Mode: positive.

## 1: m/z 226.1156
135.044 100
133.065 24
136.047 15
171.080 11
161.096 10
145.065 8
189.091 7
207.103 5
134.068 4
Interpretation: Likely formula C12H16O4 ([M+H]+, ion C12H17O4+). What was isolated is the M+1 isotope of that ion. Confidence 0.92. RT 147 s.

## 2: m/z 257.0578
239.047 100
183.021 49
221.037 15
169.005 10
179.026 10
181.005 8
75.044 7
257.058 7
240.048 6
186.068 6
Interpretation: Likely formula C12H13ClO4 ([M+H]+, ion C12H14ClO4+). Confidence 0.85. RT 204 s.
Peak formulas, by exact mass: 257.058: C12H14ClO4+ (precursor); 239.047: C12H12ClO3+ (loss of H2O); 221.037: C12H10ClO2+ (loss of 2 H2O); 183.021: C9H8ClO2+ (loss of C3H6O2); 181.005: C9H6ClO2+ (loss of C3H8O2); 179.026: C10H8ClO+ (loss of C2H6O3); 169.005: C8H6ClO2+ (loss of C4H8O2); 75.044: C3H7O2+ (loss of C9H7ClO2)

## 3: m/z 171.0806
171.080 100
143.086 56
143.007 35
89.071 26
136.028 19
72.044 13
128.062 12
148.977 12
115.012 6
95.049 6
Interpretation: Likely formula C12H10O ([M+H]+, ion C12H11O+). RT 196 s.

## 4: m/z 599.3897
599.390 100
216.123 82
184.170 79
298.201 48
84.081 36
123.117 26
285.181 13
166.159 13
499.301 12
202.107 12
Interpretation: Tentative composition C31H55N2O9+. Confidence 0.67. RT 162 s.
Peak formulas, by exact mass: 599.390: C31H55N2O9+ (precursor); 499.301: C25H43N2O8+ (loss of C6H12O); 298.201: C16H28NO4+; 285.181: C14H25N2O4+; 216.123: C10H18NO4+; 202.107: C9H16NO4+; 184.170: C11H22NO+; 166.159: C11H20N+; 123.117: C9H15+; 84.081: C5H10N+

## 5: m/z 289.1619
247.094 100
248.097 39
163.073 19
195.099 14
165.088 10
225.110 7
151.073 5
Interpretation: Tentative composition C10H21N6O4+. Much of the strong signal is not assigned to this ion. RT 150 s.

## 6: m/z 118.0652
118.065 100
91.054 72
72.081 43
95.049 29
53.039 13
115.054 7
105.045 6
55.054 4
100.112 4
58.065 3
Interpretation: Tentative composition C8H8N+. Likely class: Benzene and substituted derivatives. Confidence 0.75. RT 167 s.
Peak formulas, by exact mass: 118.065: C8H8N+ (precursor); 91.054: C7H7+ (loss of HCN); 53.039: C4H5+ (loss of C4H3N)

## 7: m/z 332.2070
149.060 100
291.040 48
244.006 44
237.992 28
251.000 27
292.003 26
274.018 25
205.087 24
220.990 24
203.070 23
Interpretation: Tentative composition C16H30NO6+. A better scan would help confirm this. Much of the strong signal is not assigned to this ion. RT 108 s.

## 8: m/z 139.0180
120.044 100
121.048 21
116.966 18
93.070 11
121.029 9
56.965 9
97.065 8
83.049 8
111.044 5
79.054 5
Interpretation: No confident formula. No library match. RT 186 s.

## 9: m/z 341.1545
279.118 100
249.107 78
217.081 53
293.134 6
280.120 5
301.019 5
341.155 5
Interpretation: Likely formula C11H22N6O5 ([M+Na]+, ion C11H22N6NaO5+). Confidence 0.76. RT 180 s.
Peak formulas, by exact mass: 341.155: C11H22N6NaO5+ (precursor); 293.134: C10H18N6NaO3+ (loss of CH4O2); 279.118: C9H16N6NaO3+ (loss of C2H6O2); 249.107: C8H14N6NaO2+ (loss of C3H8O3)
Ranked candidates for C11H22N6O5 [M+Na]+: COCNc1nc(N(CO)COC)nc(N(CO)COC)n1 (20%); COCN(CO)c1nc(NCO)nc(N(COC)COC)n1 (17%); not listed (63%)

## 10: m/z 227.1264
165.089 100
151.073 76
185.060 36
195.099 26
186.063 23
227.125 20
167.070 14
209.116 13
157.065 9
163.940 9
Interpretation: Neutral losses: H2O to 209.116, CH4O to 195.099. No confident formula. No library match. RT 103 s.

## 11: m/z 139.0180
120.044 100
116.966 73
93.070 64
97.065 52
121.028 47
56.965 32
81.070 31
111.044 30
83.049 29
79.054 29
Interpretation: No confident formula. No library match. RT 164 s.

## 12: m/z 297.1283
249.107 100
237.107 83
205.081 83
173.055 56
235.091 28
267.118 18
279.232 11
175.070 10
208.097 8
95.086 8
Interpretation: Tentative composition C9H18N6NaO4+. Confidence 0.55. RT 116 s.
Peak formulas, by exact mass: 267.118: C8H16N6NaO3+ (loss of CH2O); 249.107: C8H14N6NaO2+ (loss of CH4O2); 237.107: C7H14N6NaO2+ (loss of C2H4O2); 235.091: C7H12N6NaO2+ (loss of C2H6O2); 205.081: C6H10N6NaO+ (loss of C3H8O3)
Ranked candidates for C9H18N6O4 [M+Na]+: COCNc1nc(NCOC)nc(N(CO)CO)n1 (8%); COCN(COC)c1nc(N)nc(N(CO)CO)n1 (7%); COCN(CO)c1nc(N)nc(N(CO)COC)n1 (in silico) (7%); not listed (78%)

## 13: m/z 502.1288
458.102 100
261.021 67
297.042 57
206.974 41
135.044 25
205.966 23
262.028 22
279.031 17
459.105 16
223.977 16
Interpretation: Reads as iron adduct ion (FeC16H34N2O10S+). Confidence 0.56. RT 149 s.

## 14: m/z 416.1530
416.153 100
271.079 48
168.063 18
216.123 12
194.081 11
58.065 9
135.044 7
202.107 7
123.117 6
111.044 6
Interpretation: Tentative composition C16H27NNaO10+. Confidence 0.63. RT 163 s.
Peak formulas, by exact mass: 416.153: C16H27NNaO10+ (precursor); 271.079: C10H16NaO7+ (loss of C6H11NO3); 216.123: C10H18NO4+; 202.107: C9H16NO4+; 194.081: C10H12NO3+; 168.063: C6H11NNaO3+; 135.044: C8H7O2+; 123.117: C9H15+; 111.044: C6H7O2+; 58.065: C3H8N+

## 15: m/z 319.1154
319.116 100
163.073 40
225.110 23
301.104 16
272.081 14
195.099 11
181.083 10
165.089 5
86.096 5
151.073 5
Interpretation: Neutral losses: H2O to 301.104. Low-mass fragments fit 86.096 C5H12N+. No confident formula. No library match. RT 180 s.

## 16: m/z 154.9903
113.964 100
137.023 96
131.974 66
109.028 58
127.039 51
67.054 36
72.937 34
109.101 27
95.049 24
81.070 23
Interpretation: Reads as iron adduct ion (FeC4H7N2O+). Confidence 0.93. RT 160 s.

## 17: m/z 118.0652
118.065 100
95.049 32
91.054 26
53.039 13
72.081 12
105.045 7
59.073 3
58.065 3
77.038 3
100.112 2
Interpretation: The ion is C8H8N+. RT 144 s.

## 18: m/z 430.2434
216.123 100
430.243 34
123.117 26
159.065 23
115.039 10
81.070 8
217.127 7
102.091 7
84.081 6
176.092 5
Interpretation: Likely COC(=O)CCC(=O)OCCN1C(C)(C)CC(OC(=O)CCC(=O)OC)CC1(C)C (C21H35NO8, [M+H]+). Likely class: Carboxylic acids and derivatives. Confidence 0.78. RT 199 s.
Peak formulas, by exact mass: 430.243: C21H36NO8+ (precursor); 216.123: C10H18NO4+; 176.092: C7H14NO4+; 159.065: C7H11O4+; 123.117: C9H15+; 115.039: C5H7O3+; 102.091: C5H12NO+; 84.081: C5H10N+ tetrahydropyridinium (piperidine type); 81.070: C6H9+
Ranked candidates for C21H35NO8 [M+H]+: COC(=O)CCC(=O)OCCN1C(C)(C)CC(OC(=O)CCC(=O)OC)CC1(C)C (78%); not listed (22%)

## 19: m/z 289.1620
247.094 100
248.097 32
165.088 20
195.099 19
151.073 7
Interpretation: Tentative composition C10H21N6O4+. Much of the strong signal is not assigned to this ion. RT 139 s.

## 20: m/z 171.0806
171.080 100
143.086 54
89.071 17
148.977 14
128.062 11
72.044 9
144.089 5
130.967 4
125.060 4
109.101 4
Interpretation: Likely formula C12H10O ([M+H]+, ion C12H11O+). Confidence 0.84. RT 181 s.
Peak formulas, by exact mass: 171.080: C12H11O+ (precursor); 143.086: C11H11+ (loss of CO); 128.062: C10H8+•

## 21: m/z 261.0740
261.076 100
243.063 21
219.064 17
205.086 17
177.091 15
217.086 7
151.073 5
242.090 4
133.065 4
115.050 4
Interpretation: Neutral losses: H2O to 243.063, C2H2O to 219.064. Low-mass fragments fit 115.050 C4H7N2O2+. No confident formula. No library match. RT 154 s.

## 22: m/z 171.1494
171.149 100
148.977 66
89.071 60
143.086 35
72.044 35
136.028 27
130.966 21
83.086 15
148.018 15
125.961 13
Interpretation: Tentative composition C9H19N2O+. RT 103 s.

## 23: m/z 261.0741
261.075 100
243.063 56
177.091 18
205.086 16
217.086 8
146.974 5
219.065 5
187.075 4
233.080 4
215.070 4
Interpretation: Tentative composition C14H13O5+. RT 131 s.

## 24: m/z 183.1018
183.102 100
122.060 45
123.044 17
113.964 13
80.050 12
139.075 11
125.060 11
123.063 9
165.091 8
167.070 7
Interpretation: Likely formula C10H14O3 ([M+H]+, ion C10H15O3+). RT 182 s.

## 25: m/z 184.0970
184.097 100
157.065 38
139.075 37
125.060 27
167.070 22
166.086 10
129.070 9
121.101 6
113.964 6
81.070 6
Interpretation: Likely formula C9H13NO3 ([M+H]+, ion C9H14NO3+). Confidence 0.90. RT 114 s.
Peak formulas, by exact mass: 184.097: C9H14NO3+ (precursor); 167.070: C9H11O3+ (loss of NH3); 166.086: C9H12NO2+ (loss of H2O); 139.075: C8H11O2+ (loss of CH3NO); 125.060: C7H9O2+ (loss of C2H5NO); 81.070: C6H9+ (loss of C3H5NO3)
Ranked candidates for C9H13NO3 [M+H]+: 3-Aipta, CC(=O)C1=C(O)C(C(C)C)NC1=O (19%); not listed (81%)

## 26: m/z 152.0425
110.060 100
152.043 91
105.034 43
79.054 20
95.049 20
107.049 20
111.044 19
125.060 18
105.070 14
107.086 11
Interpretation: No confident formula. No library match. RT 159 s.

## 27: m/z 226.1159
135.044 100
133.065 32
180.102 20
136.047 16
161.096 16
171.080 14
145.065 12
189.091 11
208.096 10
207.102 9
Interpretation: Likely formula C12H16O4 ([M+H]+, ion C12H17O4+). What was isolated is the M+1 isotope of that ion. Confidence 0.73. RT 169 s.

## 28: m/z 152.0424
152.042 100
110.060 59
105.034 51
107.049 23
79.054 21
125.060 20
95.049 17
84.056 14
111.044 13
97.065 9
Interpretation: Low-mass fragments fit 97.065 C6H9O+, 84.056 C3H6N3+. No confident formula. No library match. RT 141 s.

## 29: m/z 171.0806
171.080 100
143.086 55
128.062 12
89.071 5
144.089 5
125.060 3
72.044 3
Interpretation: Likely formula C12H10O ([M+H]+, ion C12H11O+). Confidence 0.85. RT 156 s.
Peak formulas, by exact mass: 171.080: C12H11O+ (precursor); 143.086: C11H11+ (loss of CO); 128.062: C10H8+•

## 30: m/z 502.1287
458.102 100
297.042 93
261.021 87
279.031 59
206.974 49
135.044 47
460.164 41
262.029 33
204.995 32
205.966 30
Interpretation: Reads as iron adduct ion (FeC16H34N2O10S+). Confidence 0.56. RT 127 s.

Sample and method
Organism or sample type: Alternaria
Mass spectrometer: Q Exactive
Method: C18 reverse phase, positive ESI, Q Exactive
Material: fungal culture extract
Extract: ethyl acetate
Time: 3 weeks
Data set: Chemical and Genetic Fungal Diversity
Accession: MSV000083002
